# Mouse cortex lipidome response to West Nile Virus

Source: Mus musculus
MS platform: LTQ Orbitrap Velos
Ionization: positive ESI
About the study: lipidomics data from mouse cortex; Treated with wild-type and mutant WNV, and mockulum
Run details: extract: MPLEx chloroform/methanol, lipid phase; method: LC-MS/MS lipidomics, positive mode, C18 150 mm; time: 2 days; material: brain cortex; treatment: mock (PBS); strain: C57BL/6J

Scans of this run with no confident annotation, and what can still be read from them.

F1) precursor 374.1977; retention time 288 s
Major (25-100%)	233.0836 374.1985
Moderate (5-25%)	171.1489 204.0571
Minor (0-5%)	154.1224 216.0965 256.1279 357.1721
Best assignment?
Ion C21H29ClN3O+, likely [M+H]+ of C21H28ClN3O; structure open.
Fragment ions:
171.1489 C9H19N2O+
204.0571 C12H11ClN+
233.0836 C13H14ClN2+
374.1985 C21H29ClN3O+ precursor

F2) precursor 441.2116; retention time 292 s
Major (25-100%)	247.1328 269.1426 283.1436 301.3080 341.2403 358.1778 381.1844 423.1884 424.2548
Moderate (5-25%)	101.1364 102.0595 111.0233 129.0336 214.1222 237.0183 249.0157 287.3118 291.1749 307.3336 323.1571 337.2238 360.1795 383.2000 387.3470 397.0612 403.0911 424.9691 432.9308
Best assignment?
Tentative composition C23H29N4O5+. A better scan would help confirm this.

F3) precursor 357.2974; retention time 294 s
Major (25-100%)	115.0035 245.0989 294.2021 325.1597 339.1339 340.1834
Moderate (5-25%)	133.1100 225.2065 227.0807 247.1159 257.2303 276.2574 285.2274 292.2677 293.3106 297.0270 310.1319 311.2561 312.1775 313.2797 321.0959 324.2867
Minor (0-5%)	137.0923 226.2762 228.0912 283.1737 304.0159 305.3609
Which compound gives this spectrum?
Tentative composition C21H41O4+. A better scan would help confirm this. Some main peaks are unassigned, so the spectrum may be mixed.

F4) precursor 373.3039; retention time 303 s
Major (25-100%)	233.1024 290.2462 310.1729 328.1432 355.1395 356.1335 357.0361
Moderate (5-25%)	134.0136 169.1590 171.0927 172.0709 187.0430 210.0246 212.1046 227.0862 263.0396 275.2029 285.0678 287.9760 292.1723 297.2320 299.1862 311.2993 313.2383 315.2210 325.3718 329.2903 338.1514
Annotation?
Low-mass fragments fit 172.0709 C6H10N3O3+, 169.1590 C11H21O+.

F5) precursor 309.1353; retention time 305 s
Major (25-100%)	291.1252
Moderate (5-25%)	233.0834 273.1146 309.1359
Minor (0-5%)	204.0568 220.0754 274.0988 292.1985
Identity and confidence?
Ion C16H22ClN2O2+, likely [M+H]+ of C16H21ClN2O2; structure open.
Fragment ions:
233.0834 C13H14ClN2+ loss of C3H8O2
273.1146 C16H18ClN2+ loss of 2 H2O
291.1252 C16H20ClN2O+ loss of H2O
309.1359 C16H22ClN2O2+ precursor

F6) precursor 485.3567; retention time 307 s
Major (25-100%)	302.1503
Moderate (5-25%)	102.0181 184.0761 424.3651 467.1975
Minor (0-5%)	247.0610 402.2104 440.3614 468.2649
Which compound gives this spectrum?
Composition C26H49N2O6+; not identified further. A better scan would help confirm this. Some main peaks are unassigned, so the spectrum may be mixed.

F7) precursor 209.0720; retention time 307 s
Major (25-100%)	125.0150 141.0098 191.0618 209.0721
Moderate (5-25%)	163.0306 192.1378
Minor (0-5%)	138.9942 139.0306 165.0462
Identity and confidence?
Ion C12H14ClO+, likely [M+H]+ of C12H13ClO; structure open.
Fragment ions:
125.0150 C7H6Cl+ loss of C5H8O
138.9942 C7H4ClO+ loss of C5H10
141.0098 C7H6ClO+ loss of C5H8
163.0306 C10H8Cl+ loss of C2H6O
165.0462 C10H10Cl+ loss of C2H4O
191.0618 C12H12Cl+ loss of H2O
209.0721 C12H14ClO+ precursor
Candidates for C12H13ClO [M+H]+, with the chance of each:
0.05 (2-chlorophenyl)-cyclopentylmethanone, O=C(c1ccccc1Cl)C1CCCC1
0.03 2-(2-chlorophenyl)cyclohexan-1-one, O=C1CCCCC1c1ccccc1Cl
0.03 (4-chlorophenyl)-cyclopentylmethanone, O=C(c1ccc(Cl)cc1)C1CCCC1
0.89 something else

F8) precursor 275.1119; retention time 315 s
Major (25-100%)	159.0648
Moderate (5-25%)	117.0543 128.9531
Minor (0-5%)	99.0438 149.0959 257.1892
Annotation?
Tentative composition C12H19O7+.
Fragment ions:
117.0543 C5H9O3+
159.0648 C7H11O4+
Candidates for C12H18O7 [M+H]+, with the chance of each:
0.25 2,3-diacetyloxypropyl 4-oxopentanoate, CC(=O)CCC(=O)OCC(COC(C)=O)OC(C)=O
0.09 CC(=O)CCC(=O)OC(COC(C)=O)COC(C)=O (in silico)
0.66 something else
